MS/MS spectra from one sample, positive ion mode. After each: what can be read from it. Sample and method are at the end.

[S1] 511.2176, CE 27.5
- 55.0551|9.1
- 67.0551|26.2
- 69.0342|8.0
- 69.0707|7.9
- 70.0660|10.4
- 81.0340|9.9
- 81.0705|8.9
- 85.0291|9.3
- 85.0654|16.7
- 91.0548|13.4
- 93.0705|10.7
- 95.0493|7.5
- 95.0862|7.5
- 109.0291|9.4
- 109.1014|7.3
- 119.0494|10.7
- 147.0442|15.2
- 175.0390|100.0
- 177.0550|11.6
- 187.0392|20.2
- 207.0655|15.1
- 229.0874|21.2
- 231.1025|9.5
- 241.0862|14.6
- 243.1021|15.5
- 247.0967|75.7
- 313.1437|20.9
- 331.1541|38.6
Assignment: Neutral losses: C6H12O6 to 331.1541. Fragments with one fitting formula: 109.1014 C8H13+, 95.0493 C6H7O+, 91.0548 C7H7+, 81.0340 C5H5O+. Formula: undetermined. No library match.

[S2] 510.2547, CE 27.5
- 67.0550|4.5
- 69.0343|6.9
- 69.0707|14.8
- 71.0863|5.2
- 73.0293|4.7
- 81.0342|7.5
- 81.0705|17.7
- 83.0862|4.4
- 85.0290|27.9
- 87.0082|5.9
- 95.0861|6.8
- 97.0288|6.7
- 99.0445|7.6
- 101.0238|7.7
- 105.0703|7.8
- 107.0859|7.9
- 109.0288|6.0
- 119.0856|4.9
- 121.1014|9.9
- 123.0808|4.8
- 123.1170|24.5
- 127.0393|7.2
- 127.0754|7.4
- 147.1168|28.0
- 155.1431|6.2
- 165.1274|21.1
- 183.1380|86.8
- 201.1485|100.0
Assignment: Likely formula C22H36O12 ([M+NH4]+, ion C22H40NO12+). (p = 0.81).
Assigned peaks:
m/z 67.0550 C5H7+
m/z 69.0343 C4H5O+
m/z 69.0707 C5H9+
m/z 71.0863 C5H11+
m/z 73.0293 C3H5O2+
m/z 81.0342 C5H5O+
m/z 81.0705 C6H9+
m/z 83.0862 C6H11+
m/z 85.0290 C4H5O2+
m/z 87.0082 C3H3O3+
m/z 95.0861 C7H11+
m/z 97.0288 C5H5O2+
m/z 99.0445 C5H7O2+
m/z 101.0238 C4H5O3+
m/z 105.0703 C8H9+
m/z 107.0859 C8H11+
m/z 109.0288 C6H5O2+
m/z 119.0856 C9H11+
m/z 121.1014 C9H13+
m/z 123.0808 C8H11O+
m/z 123.1170 C9H15+
m/z 127.0393 C6H7O3+
m/z 127.0754 C7H11O2+
m/z 147.1168 C11H15+
m/z 155.1431 C10H19O+
m/z 165.1274 C11H17O+
m/z 183.1380 C11H19O2+
m/z 201.1485 C11H21O3+

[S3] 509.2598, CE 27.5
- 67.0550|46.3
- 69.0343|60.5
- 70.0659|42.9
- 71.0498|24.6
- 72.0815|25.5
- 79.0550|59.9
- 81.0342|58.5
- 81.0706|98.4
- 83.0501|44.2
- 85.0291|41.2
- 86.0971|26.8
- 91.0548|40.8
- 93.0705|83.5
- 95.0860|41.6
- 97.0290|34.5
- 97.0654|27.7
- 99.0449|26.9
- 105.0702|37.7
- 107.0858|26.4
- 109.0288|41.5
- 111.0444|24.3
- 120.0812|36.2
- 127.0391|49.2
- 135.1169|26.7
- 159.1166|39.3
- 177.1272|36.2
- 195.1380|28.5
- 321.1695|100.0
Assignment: Fragments with one fitting formula: 159.1166 C12H15+, 135.1169 C10H15+, 127.0391 C6H7O3+, 120.0812 C8H10N+, 111.0444 C6H7O2+, 109.0288 C6H5O2+, 107.0858 C8H11+, 105.0702 C8H9+, 97.0290 C5H5O2+, 95.0860 C7H11+, 93.0705 C7H9+, 91.0548 C7H7+. Formula: undetermined. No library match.

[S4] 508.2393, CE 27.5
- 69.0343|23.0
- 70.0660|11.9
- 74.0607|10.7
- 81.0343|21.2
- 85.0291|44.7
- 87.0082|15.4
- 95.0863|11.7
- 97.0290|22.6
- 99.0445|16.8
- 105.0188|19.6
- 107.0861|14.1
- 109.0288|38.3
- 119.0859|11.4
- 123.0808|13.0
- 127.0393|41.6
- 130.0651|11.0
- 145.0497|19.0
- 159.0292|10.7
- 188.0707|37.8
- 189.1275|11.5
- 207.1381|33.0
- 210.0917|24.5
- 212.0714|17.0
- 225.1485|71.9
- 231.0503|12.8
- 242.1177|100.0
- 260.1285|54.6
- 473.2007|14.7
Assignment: Ion formula probably C22H38NO12+. (p = 0.58).
Assigned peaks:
m/z 69.0343 C4H5O+
m/z 81.0343 C5H5O+
m/z 85.0291 C4H5O2+
m/z 87.0082 C3H3O3+
m/z 95.0863 C7H11+
m/z 97.0290 C5H5O2+
m/z 99.0445 C5H7O2+
m/z 105.0188 C3H5O4+
m/z 107.0861 C8H11+
m/z 109.0288 C6H5O2+
m/z 119.0859 C9H11+
m/z 123.0808 C8H11O+
m/z 127.0393 C6H7O3+
m/z 145.0497 C6H9O4+
m/z 159.0292 C6H7O5+
m/z 188.0707 C11H10NO2+
m/z 189.1275 C13H17O+
m/z 207.1381 C13H19O2+
m/z 210.0917 C14H12NO+
m/z 212.0714 C13H10NO2+
m/z 225.1485 C13H21O3+
m/z 231.0503 C9H11O7+
m/z 242.1177 C15H16NO2+
m/z 260.1285 C15H18NO3+

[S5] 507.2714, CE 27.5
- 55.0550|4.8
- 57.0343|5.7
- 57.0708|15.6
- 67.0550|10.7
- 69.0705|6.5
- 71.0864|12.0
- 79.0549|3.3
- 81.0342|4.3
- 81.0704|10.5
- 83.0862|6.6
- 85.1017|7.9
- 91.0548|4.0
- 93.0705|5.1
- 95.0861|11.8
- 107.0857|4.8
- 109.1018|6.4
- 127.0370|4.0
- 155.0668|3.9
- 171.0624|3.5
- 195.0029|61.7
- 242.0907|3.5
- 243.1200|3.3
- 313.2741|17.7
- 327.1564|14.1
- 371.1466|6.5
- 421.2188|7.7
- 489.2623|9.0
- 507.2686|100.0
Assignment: Probably LPG 16:0, C22H45O9P, as [M+Na]+. (p = 0.83).
Assigned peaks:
m/z 55.0550 C4H7+
m/z 57.0343 C3H5O+
m/z 57.0708 C4H9+
m/z 67.0550 C5H7+
m/z 69.0705 C5H9+
m/z 71.0864 C5H11+
m/z 79.0549 C6H7+
m/z 81.0342 C5H5O+
m/z 81.0704 C6H9+
m/z 83.0862 C6H11+
m/z 85.1017 C6H13+
m/z 91.0548 C7H7+
m/z 93.0705 C7H9+
m/z 95.0861 C7H11+
m/z 107.0857 C8H11+
m/z 109.1018 C8H13+
m/z 127.0370 C4H8NaO3+
m/z 171.0624 C6H12NaO4+
m/z 195.0029 C3H9NaO6P+
m/z 243.1200 C10H20NaO5+
m/z 313.2741 C19H37O3+
m/z 327.1564 C13H28O7P+
m/z 371.1466 C14H28O9P+
m/z 507.2686 C22H45NaO9P+ (precursor)

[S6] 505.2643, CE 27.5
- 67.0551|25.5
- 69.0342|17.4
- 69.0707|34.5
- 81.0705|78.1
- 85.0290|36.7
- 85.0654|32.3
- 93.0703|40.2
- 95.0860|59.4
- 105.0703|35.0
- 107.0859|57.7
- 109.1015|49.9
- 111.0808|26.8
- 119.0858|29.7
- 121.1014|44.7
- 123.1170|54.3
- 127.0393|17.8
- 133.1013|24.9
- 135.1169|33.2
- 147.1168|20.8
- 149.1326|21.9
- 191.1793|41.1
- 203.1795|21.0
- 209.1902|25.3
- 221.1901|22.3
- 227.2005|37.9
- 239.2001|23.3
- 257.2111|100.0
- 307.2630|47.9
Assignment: Likely formula C24H40O11 ([M+H]+, ion C24H41O11+). (p = 0.89).
Assigned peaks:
m/z 67.0551 C5H7+
m/z 69.0342 C4H5O+
m/z 69.0707 C5H9+
m/z 81.0705 C6H9+
m/z 85.0290 C4H5O2+
m/z 85.0654 C5H9O+
m/z 93.0703 C7H9+
m/z 95.0860 C7H11+
m/z 105.0703 C8H9+
m/z 107.0859 C8H11+
m/z 109.1015 C8H13+
m/z 111.0808 C7H11O+
m/z 119.0858 C9H11+
m/z 121.1014 C9H13+
m/z 123.1170 C9H15+
m/z 127.0393 C6H7O3+
m/z 133.1013 C10H13+
m/z 135.1169 C10H15+
m/z 147.1168 C11H15+
m/z 149.1326 C11H17+
m/z 191.1793 C14H23+
m/z 203.1795 C15H23+
m/z 209.1902 C14H25O+
m/z 221.1901 C15H25O+
m/z 227.2005 C14H27O2+
m/z 239.2001 C15H27O2+
m/z 257.2111 C15H29O3+
m/z 307.2630 C20H35O2+

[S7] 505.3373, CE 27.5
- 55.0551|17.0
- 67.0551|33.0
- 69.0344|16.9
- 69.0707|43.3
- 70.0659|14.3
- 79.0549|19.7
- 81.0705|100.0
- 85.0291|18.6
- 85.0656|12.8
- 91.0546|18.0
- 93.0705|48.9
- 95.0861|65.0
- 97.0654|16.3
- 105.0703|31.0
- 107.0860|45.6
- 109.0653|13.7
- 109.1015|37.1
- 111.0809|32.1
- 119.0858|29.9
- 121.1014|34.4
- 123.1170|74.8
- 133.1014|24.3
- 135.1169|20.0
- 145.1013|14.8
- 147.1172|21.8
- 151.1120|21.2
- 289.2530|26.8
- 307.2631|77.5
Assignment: Fragments with one fitting formula: 151.1120 C10H15O+, 147.1172 C11H15+, 145.1013 C11H13+, 135.1169 C10H15+, 133.1014 C10H13+, 123.1170 C9H15+, 121.1014 C9H13+, 119.0858 C9H11+, 111.0809 C7H11O+, 109.1015 C8H13+, 109.0653 C7H9O+, 107.0860 C8H11+, 105.0703 C8H9+, 97.0654 C6H9O+, 95.0861 C7H11+, 91.0546 C7H7+. Formula: undetermined. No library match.

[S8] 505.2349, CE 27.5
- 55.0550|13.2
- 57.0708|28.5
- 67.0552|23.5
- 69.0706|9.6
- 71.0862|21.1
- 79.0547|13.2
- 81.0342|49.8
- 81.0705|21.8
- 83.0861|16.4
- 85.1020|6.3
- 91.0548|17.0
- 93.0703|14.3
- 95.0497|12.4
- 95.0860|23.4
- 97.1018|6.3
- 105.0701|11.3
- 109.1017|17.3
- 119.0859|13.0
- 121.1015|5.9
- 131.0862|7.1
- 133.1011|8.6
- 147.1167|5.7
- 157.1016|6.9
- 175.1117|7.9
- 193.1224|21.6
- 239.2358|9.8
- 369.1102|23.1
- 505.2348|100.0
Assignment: Fragments with one fitting formula: 157.1016 C12H13+, 147.1167 C11H15+, 133.1011 C10H13+, 131.0862 C10H11+, 121.1015 C9H13+, 119.0859 C9H11+, 109.1017 C8H13+, 105.0701 C8H9+, 95.0860 C7H11+, 95.0497 C6H7O+, 93.0703 C7H9+, 91.0548 C7H7+, 81.0705 C6H9+, 79.0547 C6H7+. Formula: undetermined. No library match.

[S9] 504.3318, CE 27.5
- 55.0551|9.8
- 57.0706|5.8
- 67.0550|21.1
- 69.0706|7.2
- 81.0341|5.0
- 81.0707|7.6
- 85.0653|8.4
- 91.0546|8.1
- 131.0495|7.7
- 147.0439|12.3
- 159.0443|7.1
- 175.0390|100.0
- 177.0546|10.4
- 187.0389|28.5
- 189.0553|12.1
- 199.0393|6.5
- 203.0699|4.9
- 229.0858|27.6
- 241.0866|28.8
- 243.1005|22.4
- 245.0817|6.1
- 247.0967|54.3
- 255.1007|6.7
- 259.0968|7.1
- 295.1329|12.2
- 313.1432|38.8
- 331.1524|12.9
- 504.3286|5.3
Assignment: Ion formula probably C29H46NO6+. (p = 0.82).
Assigned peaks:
m/z 55.0551 C4H7+
m/z 57.0706 C4H9+
m/z 67.0550 C5H7+
m/z 69.0706 C5H9+
m/z 81.0341 C5H5O+
m/z 81.0707 C6H9+
m/z 85.0653 C5H9O+
m/z 91.0546 C7H7+
m/z 131.0495 C9H7O+
m/z 147.0439 C9H7O2+
m/z 159.0443 C10H7O2+
m/z 175.0390 C10H7O3+
m/z 177.0546 C10H9O3+
m/z 187.0389 C11H7O3+
m/z 189.0553 C11H9O3+
m/z 199.0393 C12H7O3+
m/z 203.0699 C12H11O3+
m/z 229.0858 C14H13O3+
m/z 241.0866 C15H13O3+
m/z 245.0817 C14H13O4+
m/z 247.0967 C14H15O4+
m/z 259.0968 C15H15O4+
m/z 504.3286 C29H46NO6+ (precursor)

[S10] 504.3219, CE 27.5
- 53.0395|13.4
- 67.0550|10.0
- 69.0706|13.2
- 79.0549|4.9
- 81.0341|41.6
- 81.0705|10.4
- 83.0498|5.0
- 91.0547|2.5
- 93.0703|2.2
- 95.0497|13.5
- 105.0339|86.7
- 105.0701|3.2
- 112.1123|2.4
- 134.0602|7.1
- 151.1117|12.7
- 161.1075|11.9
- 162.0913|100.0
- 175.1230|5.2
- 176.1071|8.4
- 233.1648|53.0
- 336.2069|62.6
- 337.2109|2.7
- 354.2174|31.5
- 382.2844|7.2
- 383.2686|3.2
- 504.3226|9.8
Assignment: Ion formula probably C31H42N3O3+. (p = 0.61).
Assigned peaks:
m/z 53.0395 C4H5+
m/z 67.0550 C5H7+
m/z 69.0706 C5H9+
m/z 79.0549 C6H7+
m/z 81.0341 C5H5O+
m/z 81.0705 C6H9+
m/z 83.0498 C5H7O+
m/z 95.0497 C6H7O+
m/z 105.0339 C7H5O+
m/z 134.0602 C8H8NO+
m/z 151.1117 C10H15O+
m/z 161.1075 C10H13N2+
m/z 162.0913 C10H12NO+
m/z 175.1230 C11H15N2+
m/z 176.1071 C11H14NO+
m/z 233.1648 C14H21N2O+
m/z 336.2069 C21H26N3O+
m/z 354.2174 C21H28N3O2+
m/z 504.3226 C31H42N3O3+ (precursor)

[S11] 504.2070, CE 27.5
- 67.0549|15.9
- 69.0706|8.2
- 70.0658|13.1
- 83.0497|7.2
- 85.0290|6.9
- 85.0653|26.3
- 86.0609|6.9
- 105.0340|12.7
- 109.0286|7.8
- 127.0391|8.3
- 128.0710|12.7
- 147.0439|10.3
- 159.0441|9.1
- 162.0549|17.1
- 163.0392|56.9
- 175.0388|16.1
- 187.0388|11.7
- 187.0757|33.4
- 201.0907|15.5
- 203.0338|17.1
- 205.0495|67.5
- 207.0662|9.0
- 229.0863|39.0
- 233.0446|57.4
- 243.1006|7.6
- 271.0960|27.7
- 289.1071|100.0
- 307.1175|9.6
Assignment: Likely formula C22H30O12 ([M+NH4]+, ion C22H34NO12+). (p = 0.89).
Assigned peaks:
m/z 67.0549 C5H7+
m/z 69.0706 C5H9+
m/z 83.0497 C5H7O+
m/z 85.0290 C4H5O2+
m/z 85.0653 C5H9O+
m/z 105.0340 C7H5O+
m/z 109.0286 C6H5O2+
m/z 127.0391 C6H7O3+
m/z 147.0439 C9H7O2+
m/z 159.0441 C10H7O2+
m/z 162.0549 C9H8NO2+
m/z 163.0392 C9H7O3+
m/z 175.0388 C10H7O3+
m/z 187.0388 C11H7O3+
m/z 187.0757 C12H11O2+
m/z 201.0907 C13H13O2+
m/z 203.0338 C11H7O4+
m/z 205.0495 C11H9O4+
m/z 207.0662 C11H11O4+
m/z 229.0863 C14H13O3+
m/z 233.0446 C12H9O5+
m/z 271.0960 C16H15O4+
m/z 307.1175 C16H19O6+

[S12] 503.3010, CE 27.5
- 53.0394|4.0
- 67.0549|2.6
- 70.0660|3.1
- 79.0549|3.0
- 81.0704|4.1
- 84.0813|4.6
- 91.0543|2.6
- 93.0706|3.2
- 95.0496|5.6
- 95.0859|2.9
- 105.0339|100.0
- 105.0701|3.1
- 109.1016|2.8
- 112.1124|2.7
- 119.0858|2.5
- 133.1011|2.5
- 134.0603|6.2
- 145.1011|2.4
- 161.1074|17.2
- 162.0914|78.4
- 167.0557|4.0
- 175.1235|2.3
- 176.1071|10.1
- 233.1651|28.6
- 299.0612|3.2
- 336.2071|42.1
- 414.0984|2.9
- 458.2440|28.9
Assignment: Neutral losses: C2H7N to 458.2440. Fragments with one fitting formula: 161.1074 C10H13N2+, 95.0496 C6H7O+. Formula: undetermined. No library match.

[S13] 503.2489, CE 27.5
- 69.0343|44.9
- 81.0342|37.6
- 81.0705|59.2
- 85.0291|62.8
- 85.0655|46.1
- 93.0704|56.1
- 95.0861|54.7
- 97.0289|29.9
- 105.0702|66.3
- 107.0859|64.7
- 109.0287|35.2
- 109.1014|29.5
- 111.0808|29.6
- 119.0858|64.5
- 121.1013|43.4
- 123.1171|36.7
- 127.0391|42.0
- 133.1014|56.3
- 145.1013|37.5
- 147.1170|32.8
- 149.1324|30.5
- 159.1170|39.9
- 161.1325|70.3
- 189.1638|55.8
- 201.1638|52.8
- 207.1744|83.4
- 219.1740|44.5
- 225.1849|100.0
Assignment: Likely formula C24H38O11 ([M+H]+, ion C24H39O11+). (p = 0.90).
Assigned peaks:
m/z 69.0343 C4H5O+
m/z 81.0342 C5H5O+
m/z 81.0705 C6H9+
m/z 85.0291 C4H5O2+
m/z 85.0655 C5H9O+
m/z 93.0704 C7H9+
m/z 95.0861 C7H11+
m/z 97.0289 C5H5O2+
m/z 105.0702 C8H9+
m/z 107.0859 C8H11+
m/z 109.0287 C6H5O2+
m/z 109.1014 C8H13+
m/z 111.0808 C7H11O+
m/z 119.0858 C9H11+
m/z 121.1013 C9H13+
m/z 123.1171 C9H15+
m/z 127.0391 C6H7O3+
m/z 133.1014 C10H13+
m/z 145.1013 C11H13+
m/z 147.1170 C11H15+
m/z 149.1324 C11H17+
m/z 159.1170 C12H15+
m/z 161.1325 C12H17+
m/z 189.1638 C14H21+
m/z 201.1638 C15H21+
m/z 207.1744 C14H23O+
m/z 219.1740 C15H23O+
m/z 225.1849 C14H25O2+

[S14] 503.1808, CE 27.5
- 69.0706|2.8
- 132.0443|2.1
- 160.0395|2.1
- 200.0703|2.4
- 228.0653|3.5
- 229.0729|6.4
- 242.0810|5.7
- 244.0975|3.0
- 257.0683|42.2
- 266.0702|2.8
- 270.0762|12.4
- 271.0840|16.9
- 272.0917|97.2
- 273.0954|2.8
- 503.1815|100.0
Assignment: Ranked ion formulas (unconfirmed): C20H31N4O9S+ 0.09. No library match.

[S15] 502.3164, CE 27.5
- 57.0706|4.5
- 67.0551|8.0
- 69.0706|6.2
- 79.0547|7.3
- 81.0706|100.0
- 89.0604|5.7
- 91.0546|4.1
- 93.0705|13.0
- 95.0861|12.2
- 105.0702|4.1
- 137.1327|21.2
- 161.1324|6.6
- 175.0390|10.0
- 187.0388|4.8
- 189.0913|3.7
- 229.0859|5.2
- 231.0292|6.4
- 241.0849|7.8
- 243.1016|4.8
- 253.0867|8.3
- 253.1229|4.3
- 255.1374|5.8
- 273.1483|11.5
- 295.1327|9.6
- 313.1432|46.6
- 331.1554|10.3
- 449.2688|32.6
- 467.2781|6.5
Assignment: Ion formula probably C29H44NO6+. (p = 0.77).
Assigned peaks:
m/z 57.0706 C4H9+
m/z 67.0551 C5H7+
m/z 69.0706 C5H9+
m/z 79.0547 C6H7+
m/z 81.0706 C6H9+
m/z 91.0546 C7H7+
m/z 93.0705 C7H9+
m/z 95.0861 C7H11+
m/z 105.0702 C8H9+
m/z 137.1327 C10H17+
m/z 161.1324 C12H17+
m/z 175.0390 C10H7O3+
m/z 187.0388 C11H7O3+
m/z 229.0859 C14H13O3+
m/z 231.0292 C12H7O5+
m/z 243.1016 C15H15O3+
m/z 253.0867 C16H13O3+
m/z 253.1229 C17H17O2+
m/z 255.1374 C17H19O2+
m/z 273.1483 C17H21O3+
m/z 313.1432 C19H21O4+
m/z 331.1554 C19H23O5+
m/z 449.2688 C29H37O4+ (2 H2O + NH3 lost)

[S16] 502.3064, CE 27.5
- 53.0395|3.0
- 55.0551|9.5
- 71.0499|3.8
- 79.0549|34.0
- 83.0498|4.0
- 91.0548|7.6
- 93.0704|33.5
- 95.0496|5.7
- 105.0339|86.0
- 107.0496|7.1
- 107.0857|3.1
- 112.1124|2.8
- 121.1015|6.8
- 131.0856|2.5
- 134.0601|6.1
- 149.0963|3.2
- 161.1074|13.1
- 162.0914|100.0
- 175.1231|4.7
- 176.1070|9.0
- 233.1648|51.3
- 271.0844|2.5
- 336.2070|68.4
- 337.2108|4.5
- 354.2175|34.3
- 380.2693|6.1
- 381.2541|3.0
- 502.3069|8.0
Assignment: Likely formula C31H39N3O3 ([M+H]+, ion C31H40N3O3+). (p = 0.74).
Assigned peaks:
m/z 55.0551 C4H7+
m/z 79.0549 C6H7+
m/z 83.0498 C5H7O+
m/z 91.0548 C7H7+
m/z 93.0704 C7H9+
m/z 95.0496 C6H7O+
m/z 105.0339 C7H5O+
m/z 107.0496 C7H7O+
m/z 121.1015 C9H13+
m/z 134.0601 C8H8NO+
m/z 161.1074 C10H13N2+
m/z 162.0914 C10H12NO+
m/z 175.1231 C11H15N2+
m/z 176.1070 C11H14NO+
m/z 233.1648 C14H21N2O+
m/z 336.2070 C21H26N3O+
m/z 354.2175 C21H28N3O2+
m/z 380.2693 C24H34N3O+
m/z 502.3069 C31H40N3O3+ (precursor)

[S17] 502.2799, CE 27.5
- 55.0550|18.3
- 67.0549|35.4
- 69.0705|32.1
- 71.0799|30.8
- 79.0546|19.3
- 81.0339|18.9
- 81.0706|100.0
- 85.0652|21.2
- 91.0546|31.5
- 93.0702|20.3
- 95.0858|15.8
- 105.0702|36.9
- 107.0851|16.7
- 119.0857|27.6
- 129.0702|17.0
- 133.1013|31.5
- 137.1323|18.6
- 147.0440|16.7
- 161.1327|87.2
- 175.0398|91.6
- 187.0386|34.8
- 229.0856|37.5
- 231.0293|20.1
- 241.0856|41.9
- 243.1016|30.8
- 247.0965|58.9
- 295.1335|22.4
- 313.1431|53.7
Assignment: Ion formula probably C28H40NO7+. (p = 0.70).
Assigned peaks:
m/z 55.0550 C4H7+
m/z 67.0549 C5H7+
m/z 69.0705 C5H9+
m/z 79.0546 C6H7+
m/z 81.0339 C5H5O+
m/z 81.0706 C6H9+
m/z 85.0652 C5H9O+
m/z 91.0546 C7H7+
m/z 93.0702 C7H9+
m/z 95.0858 C7H11+
m/z 105.0702 C8H9+
m/z 107.0851 C8H11+
m/z 119.0857 C9H11+
m/z 129.0702 C10H9+
m/z 133.1013 C10H13+
m/z 137.1323 C10H17+
m/z 147.0440 C9H7O2+
m/z 161.1327 C12H17+
m/z 175.0398 C10H7O3+
m/z 187.0386 C11H7O3+
m/z 229.0856 C14H13O3+
m/z 231.0293 C12H7O5+
m/z 241.0856 C15H13O3+
m/z 243.1016 C15H15O3+
m/z 247.0965 C14H15O4+
m/z 295.1335 C19H19O3+
m/z 313.1431 C19H21O4+

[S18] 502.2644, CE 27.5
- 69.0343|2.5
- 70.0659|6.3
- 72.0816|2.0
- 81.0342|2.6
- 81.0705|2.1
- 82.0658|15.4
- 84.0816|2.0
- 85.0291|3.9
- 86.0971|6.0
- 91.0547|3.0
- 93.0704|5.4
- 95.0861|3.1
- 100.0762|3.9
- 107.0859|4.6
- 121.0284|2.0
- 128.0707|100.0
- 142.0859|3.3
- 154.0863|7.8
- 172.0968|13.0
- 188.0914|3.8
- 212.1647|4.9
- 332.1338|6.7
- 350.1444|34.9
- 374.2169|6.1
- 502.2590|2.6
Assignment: Ranked ion formulas (unconfirmed): C24H40NO10+ 0.76. Under C24H40NO10+: peaks explained: 374.2169 C18H32NO7+, 350.1444 C14H24NO9+, 332.1338 C14H22NO8+, 212.1647 C12H22NO2+, 172.0968 C8H14NO3+, 154.0863 C8H12NO2+, 107.0859 C8H11+, 93.0704 C7H9+. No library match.

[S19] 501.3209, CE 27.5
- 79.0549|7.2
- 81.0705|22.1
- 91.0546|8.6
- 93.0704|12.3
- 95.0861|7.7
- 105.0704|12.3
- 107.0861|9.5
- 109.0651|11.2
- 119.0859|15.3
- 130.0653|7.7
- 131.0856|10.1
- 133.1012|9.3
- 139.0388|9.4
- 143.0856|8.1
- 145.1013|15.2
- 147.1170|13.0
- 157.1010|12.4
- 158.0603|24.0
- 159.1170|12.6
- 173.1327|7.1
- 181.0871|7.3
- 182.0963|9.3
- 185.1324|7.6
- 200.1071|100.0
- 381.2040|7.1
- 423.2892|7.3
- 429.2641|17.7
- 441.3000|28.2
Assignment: Ion formula probably C30H45O6+. The call may need more than this one scan. (p = 0.71).
Assigned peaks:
m/z 79.0549 C6H7+
m/z 81.0705 C6H9+
m/z 91.0546 C7H7+
m/z 93.0704 C7H9+
m/z 95.0861 C7H11+
m/z 105.0704 C8H9+
m/z 107.0861 C8H11+
m/z 109.0651 C7H9O+
m/z 119.0859 C9H11+
m/z 131.0856 C10H11+
m/z 133.1012 C10H13+
m/z 139.0388 C7H7O3+
m/z 143.0856 C11H11+
m/z 145.1013 C11H13+
m/z 147.1170 C11H15+
m/z 157.1010 C12H13+
m/z 159.1170 C12H15+
m/z 173.1327 C13H17+
m/z 181.0871 C10H13O3+
m/z 185.1324 C14H17+
m/z 423.2892 C28H39O3+ (C2H6O3 lost)
m/z 429.2641 C26H37O5+ (C4H8O lost)
m/z 441.3000 C28H41O4+ (C2H4O2 lost)

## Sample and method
Species named by the depositors: Citrus trifoliata
Mass spectrometer: Q Exactive
Title: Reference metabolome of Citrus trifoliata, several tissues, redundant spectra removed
